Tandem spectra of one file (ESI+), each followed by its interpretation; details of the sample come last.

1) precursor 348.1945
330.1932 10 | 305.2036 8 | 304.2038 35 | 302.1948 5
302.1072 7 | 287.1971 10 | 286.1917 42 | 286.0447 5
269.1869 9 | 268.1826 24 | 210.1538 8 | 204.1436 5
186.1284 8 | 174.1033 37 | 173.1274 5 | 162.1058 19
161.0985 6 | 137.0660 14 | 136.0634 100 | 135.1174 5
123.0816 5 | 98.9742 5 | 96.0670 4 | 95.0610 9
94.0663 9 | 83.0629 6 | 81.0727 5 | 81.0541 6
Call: Losses from the precursor: CO2 to 304.2038. Small ions: 94.0663 C6H8N+. Candidate ion formulas, none certain: C18H26N3O4+ (score 0.16, explains 67%). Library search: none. Observed at 4.1 min.

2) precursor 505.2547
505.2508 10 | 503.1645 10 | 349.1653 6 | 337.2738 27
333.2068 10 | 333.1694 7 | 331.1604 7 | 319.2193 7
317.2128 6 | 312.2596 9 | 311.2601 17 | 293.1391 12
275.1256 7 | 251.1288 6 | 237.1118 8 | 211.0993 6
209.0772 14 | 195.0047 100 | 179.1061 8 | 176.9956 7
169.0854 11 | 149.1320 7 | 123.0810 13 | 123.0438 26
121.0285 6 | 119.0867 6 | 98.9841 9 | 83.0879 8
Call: Probably LPG 16:1, C22H43O9P, as [M+Na]+. A better scan would help confirm this. Observed at 6.9 min.
Annotated peaks: 83.0879 C6H11+ | 119.0867 C9H11+ | 123.0810 C8H11O+ | 169.0854 C7H14NaO3+ | 179.1061 C9H16NaO2+ | 195.0047 C3H9NaO6P+ | 211.0993 C11H15O4+ | 237.1118 C11H18NaO4+

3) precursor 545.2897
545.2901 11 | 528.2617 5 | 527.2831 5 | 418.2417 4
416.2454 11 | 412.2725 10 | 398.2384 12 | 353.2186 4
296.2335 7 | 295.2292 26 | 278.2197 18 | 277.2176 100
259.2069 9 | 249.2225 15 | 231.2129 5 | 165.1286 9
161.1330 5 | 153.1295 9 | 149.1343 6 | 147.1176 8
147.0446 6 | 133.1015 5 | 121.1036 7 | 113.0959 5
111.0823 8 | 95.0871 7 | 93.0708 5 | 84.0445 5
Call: Ion formula probably C29H46NaO6S+. This ion alone may not settle the call. Observed at 5.5 min.
Annotated peaks: 93.0708 C7H9+ | 95.0871 C7H11+ | 111.0823 C7H11O+ | 113.0959 C7H13O+ | 121.1036 C9H13+ | 147.1176 C11H15+ | 149.1343 C11H17+ | 153.1295 C10H17O+ | 165.1286 C11H17O+ | 527.2831 C29H44NaO5S+ (H2O lost) | 545.2901 precursor

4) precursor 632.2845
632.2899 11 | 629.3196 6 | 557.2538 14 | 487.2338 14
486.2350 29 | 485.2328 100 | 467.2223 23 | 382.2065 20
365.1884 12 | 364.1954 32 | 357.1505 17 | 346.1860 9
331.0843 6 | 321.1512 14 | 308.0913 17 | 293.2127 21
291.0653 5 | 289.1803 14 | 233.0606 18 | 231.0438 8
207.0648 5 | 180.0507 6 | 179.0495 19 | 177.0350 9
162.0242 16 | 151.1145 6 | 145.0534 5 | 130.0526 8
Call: Losses from the precursor: C2H5NO2 to 557.2538. Small ions: 151.1145 C10H15O+. No formula scored well. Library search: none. Observed at 4.7 min.

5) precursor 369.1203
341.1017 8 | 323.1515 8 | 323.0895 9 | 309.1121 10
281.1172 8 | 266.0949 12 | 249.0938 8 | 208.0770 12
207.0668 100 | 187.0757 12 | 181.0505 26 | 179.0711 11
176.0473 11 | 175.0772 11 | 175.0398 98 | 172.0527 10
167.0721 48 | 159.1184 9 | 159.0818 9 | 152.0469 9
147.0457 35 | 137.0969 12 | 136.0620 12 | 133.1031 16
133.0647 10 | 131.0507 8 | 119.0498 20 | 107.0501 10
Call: Ion C17H21O9+, likely [M+H]+ of C17H20O9; structure open. Observed at 4.0 min.
Annotated peaks: 107.0501 C7H7O+ | 119.0498 C8H7O+ | 131.0507 C9H7O+ | 133.0647 C9H9O+ | 133.1031 C10H13+ | 137.0969 C9H13O+ | 147.0457 C9H7O2+ | 159.0818 C11H11O+ | 159.1184 C12H15+ | 167.0721 C9H11O3+ | 175.0398 C10H7O3+ (C7H14O6 lost) | 175.0772 C11H11O2+ (C6H10O7 lost) | 179.0711 C10H11O3+ (C7H10O6 lost) | 181.0505 C9H9O4+ (C8H12O5 lost) | 187.0757 C12H11O2+ (C5H10O7 lost) | 207.0668 C11H11O4+ (C6H10O5 lost)

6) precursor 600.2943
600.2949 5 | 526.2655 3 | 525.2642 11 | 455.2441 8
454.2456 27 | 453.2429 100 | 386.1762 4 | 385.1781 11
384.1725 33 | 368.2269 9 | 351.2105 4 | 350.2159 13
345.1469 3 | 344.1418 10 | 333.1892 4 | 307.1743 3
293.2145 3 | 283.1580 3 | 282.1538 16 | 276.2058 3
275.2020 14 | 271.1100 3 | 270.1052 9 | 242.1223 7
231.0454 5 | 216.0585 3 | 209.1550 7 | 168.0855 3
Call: Ion formula probably C28H46N3O9S+. A better scan would help confirm this. Observed at 5.3 min.
Annotated peaks: 209.1550 C13H21O2+ | 344.1418 C12H26NO8S+ | 525.2642 C26H41N2O7S+ (C2H5NO2 lost) | 600.2949 precursor

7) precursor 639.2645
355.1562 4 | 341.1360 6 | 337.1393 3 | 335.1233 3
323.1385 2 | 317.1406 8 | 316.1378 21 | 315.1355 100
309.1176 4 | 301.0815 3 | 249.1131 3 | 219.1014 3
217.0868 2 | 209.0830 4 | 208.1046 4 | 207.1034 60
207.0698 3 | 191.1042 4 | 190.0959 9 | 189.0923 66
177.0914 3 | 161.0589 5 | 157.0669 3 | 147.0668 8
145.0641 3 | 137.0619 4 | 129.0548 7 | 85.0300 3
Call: Ion formula probably C29H44NaO14+. A better scan would help confirm this. Observed at 4.0 min.
Annotated peaks: 147.0668 C6H11O4+ | 161.0589 C8H10NaO2+ | 191.1042 C10H16NaO2+

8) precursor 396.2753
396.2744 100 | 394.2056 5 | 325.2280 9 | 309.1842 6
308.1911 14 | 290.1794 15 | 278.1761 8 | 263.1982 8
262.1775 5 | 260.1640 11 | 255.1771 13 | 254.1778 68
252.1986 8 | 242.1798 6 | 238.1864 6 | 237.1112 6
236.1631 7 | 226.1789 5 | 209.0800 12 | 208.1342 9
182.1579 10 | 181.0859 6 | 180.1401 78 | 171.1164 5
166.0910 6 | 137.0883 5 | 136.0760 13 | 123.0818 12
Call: Ion formula probably C22H38NO5+. A better scan would help confirm this. Observed at 4.9 min.
Annotated peaks: 123.0818 C8H11O+ | 136.0760 C8H10NO+ | 180.1401 C11H18NO+ | 181.0859 C10H13O3+ | 208.1342 C12H18NO2+ (C10H20O3 lost) | 242.1798 C13H24NO3+ (C9H14O2 lost) | 252.1986 C15H26NO2+ (C7H12O3 lost) | 254.1778 C14H24NO3+ (C8H14O2 lost) | 278.1761 C16H24NO3+ (C6H14O2 lost) | 308.1911 C17H26NO4+ (C5H12O lost) | 396.2744 precursor

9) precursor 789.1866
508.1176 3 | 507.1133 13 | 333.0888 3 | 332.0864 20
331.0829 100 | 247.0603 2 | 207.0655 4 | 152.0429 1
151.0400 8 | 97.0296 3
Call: Ion C36H37O20+, likely [M+H]+ of C36H36O20; structure open. Observed at 4.3 min.
Annotated peaks: 151.0400 C8H7O3+ | 331.0829 C17H15O7+ | 507.1133 C23H23O13+

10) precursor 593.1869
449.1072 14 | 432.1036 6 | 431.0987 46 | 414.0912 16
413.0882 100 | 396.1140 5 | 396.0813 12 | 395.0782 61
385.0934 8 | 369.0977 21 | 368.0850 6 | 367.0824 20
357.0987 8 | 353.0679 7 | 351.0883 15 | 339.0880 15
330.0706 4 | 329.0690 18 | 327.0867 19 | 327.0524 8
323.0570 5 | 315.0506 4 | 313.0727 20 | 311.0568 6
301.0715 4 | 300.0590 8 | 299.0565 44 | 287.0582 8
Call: Candidate ion formulas, none certain: C35H29O9+ (score 0.09, explains 100%). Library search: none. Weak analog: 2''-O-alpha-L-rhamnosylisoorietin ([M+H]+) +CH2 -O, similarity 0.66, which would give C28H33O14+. Observed at 4.2 min.

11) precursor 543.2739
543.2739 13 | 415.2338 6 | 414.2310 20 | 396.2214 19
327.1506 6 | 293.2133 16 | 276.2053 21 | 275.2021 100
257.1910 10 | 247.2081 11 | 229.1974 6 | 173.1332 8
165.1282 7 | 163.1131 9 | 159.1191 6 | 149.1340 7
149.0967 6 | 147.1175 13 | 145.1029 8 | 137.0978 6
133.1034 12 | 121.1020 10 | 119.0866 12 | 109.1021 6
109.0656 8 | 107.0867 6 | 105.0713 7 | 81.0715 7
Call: Candidate ion formulas, none certain: C27H44O9P+ (score 0.65, explains 100%); C29H39N2O8+ (score 0.25, explains 100%). Top candidate: [M+H]+ of C27H43O9P. If C27H44O9P+: assigned ions: 293.2133 C18H29O3+, 275.2021 C18H27O2+, 257.1910 C18H25O+, 247.2081 C17H27O+, 229.1974 C17H25+, 173.1332 C13H17+, 165.1282 C11H17O+, 163.1131 C11H15O+, 159.1191 C12H15+, 149.1340 C11H17+, 149.0967 C10H13O+, 147.1175 C11H15+, 145.1029 C11H13+, 137.0978 C9H13O+, 133.1034 C10H13+, 121.1020 C9H13+, 119.0866 C9H11+, 109.1021 C8H13+, 109.0656 C7H9O+, 107.0867 C8H11+, 105.0713 C8H9+, 81.0715 C6H9+. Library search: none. Observed at 5.3 min.

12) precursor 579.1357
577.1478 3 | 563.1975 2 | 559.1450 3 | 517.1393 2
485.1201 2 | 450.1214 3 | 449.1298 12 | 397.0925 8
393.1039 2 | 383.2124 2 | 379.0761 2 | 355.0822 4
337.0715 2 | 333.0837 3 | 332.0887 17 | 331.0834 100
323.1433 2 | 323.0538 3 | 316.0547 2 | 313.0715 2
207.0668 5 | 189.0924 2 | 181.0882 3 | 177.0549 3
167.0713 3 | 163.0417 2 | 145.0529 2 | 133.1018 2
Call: Candidate ion formulas, none certain: C26H27O15+ (score 0.59, explains 86%); C33H23O10+ (score 0.09, explains 86%). Top candidate: [M+H]+ of C26H26O15. If C26H27O15+: peaks explained: 397.0925 C21H17O8+, 331.0834 C17H15O7+, 207.0668 C11H11O4+. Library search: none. Observed at 4.4 min.

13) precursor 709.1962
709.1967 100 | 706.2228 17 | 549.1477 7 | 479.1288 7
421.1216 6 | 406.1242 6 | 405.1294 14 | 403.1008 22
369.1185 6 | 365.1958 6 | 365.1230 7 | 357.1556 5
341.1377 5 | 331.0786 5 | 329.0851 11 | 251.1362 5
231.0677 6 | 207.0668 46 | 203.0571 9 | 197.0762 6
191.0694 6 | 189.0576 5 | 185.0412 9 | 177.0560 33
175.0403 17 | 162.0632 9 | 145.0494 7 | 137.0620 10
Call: Ion C30H38NaO18+, likely [M+Na]+ of C30H38O18; structure open. Class: Carboxylic acids and derivatives. A better scan would help confirm this. Observed at 4.6 min.
Annotated peaks: 137.0620 C8H9O2+ | 175.0403 C10H7O3+ | 177.0560 C10H9O3+ | 189.0576 C11H9O3+ | 191.0694 C9H12NaO3+ | 203.0571 C8H11O6+ | 231.0677 C13H11O4+ | 403.1008 C18H20NaO9+ | 405.1294 C13H25O14+ | 421.1216 C13H25O15+ | 709.1967 precursor

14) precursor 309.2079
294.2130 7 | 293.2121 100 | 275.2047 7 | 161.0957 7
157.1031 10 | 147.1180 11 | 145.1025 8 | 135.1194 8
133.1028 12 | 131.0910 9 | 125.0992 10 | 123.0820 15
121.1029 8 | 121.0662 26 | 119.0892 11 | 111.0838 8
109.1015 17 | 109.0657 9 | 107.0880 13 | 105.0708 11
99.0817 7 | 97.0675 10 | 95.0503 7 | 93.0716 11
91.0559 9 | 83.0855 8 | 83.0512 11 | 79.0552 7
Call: Ion formula probably C18H29O4+. Observed at 6.8 min.
Annotated peaks: 79.0552 C6H7+ | 83.0512 C5H7O+ | 83.0855 C6H11+ | 91.0559 C7H7+ | 93.0716 C7H9+ | 95.0503 C6H7O+ | 99.0817 C6H11O+ | 105.0708 C8H9+ | 107.0880 C8H11+ | 109.0657 C7H9O+ | 109.1015 C8H13+ | 121.0662 C8H9O+ (C10H20O3 lost) | 121.1029 C9H13+ (C9H16O4 lost) | 123.0820 C8H11O+ (C10H18O3 lost) | 133.1028 C10H13+ (C8H16O4 lost) | 135.1194 C10H15+ (C8H14O4 lost) | 145.1025 C11H13+ (C7H16O4 lost) | 147.1180 C11H15+ (C7H14O4 lost) | 157.1031 C12H13+ (C6H16O4 lost)

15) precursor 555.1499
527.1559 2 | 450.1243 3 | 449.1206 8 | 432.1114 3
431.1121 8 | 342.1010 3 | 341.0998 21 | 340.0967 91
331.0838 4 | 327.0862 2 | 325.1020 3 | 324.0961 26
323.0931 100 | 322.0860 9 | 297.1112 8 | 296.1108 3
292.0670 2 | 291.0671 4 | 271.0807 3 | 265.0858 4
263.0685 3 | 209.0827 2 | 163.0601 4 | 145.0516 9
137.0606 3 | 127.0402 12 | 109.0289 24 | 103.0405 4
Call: Candidate ion formulas, none certain: C26H28NaO12+ (score 0.25, explains 100%); C23H27N2O14+ (score 0.13, explains 100%). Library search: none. Observed at 4.6 min.

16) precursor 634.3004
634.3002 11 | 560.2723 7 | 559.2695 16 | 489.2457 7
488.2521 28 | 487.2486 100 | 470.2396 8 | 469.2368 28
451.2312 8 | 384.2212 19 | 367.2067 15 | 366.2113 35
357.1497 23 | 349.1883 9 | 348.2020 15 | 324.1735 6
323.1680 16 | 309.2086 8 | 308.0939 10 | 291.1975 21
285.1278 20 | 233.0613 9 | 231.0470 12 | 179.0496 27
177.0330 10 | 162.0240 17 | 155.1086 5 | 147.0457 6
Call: Ion C28H48N3O11S+, likely [M+H]+ of C28H47N3O11S; structure open. A better scan would help confirm this. Observed at 4.9 min.
Annotated peaks: 147.0457 C9H7O2+ | 155.1086 C9H15O2+ | 162.0240 C5H8NO3S+ | 291.1975 C18H27O3+ | 309.2086 C18H29O4+ | 357.1497 C16H25N2O5S+ | 367.2067 C19H31N2O3S+ | 559.2695 C26H43N2O9S+ (C2H5NO2 lost) | 634.3002 precursor
Ranked candidates for C28H47N3O11S [M+H]+: CCCCCC(O)C=CC1C(SCC(NC(=O)CCC(N)C(=O)O)C(=O)NCC(=O)O)CC(O)C1CC(O)CCC(=O)O (in silico), p=11% | not listed, p=89%

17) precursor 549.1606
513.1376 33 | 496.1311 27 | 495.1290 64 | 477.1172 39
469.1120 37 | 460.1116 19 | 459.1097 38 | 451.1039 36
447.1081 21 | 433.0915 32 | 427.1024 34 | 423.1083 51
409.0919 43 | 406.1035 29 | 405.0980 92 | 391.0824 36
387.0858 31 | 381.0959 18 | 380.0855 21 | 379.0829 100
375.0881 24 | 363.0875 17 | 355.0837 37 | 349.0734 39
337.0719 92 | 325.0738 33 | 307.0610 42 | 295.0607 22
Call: Ion C26H29O13+, likely [M+H]+ of C26H28O13; structure open. Class: Flavonoids. Observed at 4.0 min.
Annotated peaks: 295.0607 C17H11O5+ | 307.0610 C18H11O5+ | 325.0738 C18H13O6+ | 337.0719 C19H13O6+ | 355.0837 C19H15O7+ (C7H14O6 lost) | 405.0980 C23H17O7+ (C3H12O6 lost) | 423.1083 C23H19O8+ (C3H10O5 lost) | 427.1024 C22H19O9+ (C4H10O4 lost) | 433.0915 C24H17O8+ (C2H12O5 lost) | 447.1081 C25H19O8+ (CH10O5 lost) | 451.1039 C24H19O9+ (C2H10O4 lost) | 459.1097 C26H19O8+ (H10O5 lost) | 495.1290 C26H23O10+ (3 H2O lost)
Ranked candidates for C26H28O13 [M+H]+: CC1OC(c2c(O)c(C3OCC(O)C(O)C3O)c3oc(-c4ccc(O)cc4)cc(=O)c3c2O)C(O)C(O)C1O (in silico), p=8% | CC1OC(c2c(O)c(C3OCC(O)C(O)C3O)c(O)c3c(=O)cc(-c4ccc(O)cc4)oc23)C(O)C(O)C1O (in silico), p=4% | not listed, p=88%

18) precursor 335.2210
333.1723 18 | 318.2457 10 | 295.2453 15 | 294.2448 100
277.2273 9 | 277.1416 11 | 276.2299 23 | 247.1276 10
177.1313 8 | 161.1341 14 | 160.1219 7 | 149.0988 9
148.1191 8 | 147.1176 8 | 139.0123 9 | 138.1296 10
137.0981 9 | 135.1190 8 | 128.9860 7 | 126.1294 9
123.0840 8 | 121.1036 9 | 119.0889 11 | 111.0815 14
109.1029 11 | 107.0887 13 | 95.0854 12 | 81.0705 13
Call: Ion formula probably C18H32NaO4+. This ion alone may not settle the call. Some main peaks are unassigned, so the spectrum may be mixed. Observed at 7.1 min.

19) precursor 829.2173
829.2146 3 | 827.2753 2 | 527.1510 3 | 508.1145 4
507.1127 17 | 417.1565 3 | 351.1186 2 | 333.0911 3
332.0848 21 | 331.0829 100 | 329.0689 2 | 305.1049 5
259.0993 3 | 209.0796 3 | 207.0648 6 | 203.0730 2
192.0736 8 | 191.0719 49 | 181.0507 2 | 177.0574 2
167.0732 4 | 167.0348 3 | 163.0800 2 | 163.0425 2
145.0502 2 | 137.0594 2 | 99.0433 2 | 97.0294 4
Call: Ion C39H41O20+, likely [M+H]+ of C39H40O20; structure open. Class: Flavonoids. Observed at 4.6 min.
Annotated peaks: 191.0719 C11H11O3+ | 305.1049 C16H17O6+ | 331.0829 C17H15O7+

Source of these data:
Source given for the study: food metagenome
Acquired on: maXis
This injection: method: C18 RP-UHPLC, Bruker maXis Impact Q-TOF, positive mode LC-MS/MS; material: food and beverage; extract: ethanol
Study: Global Foodomics dataset 3500
Accession: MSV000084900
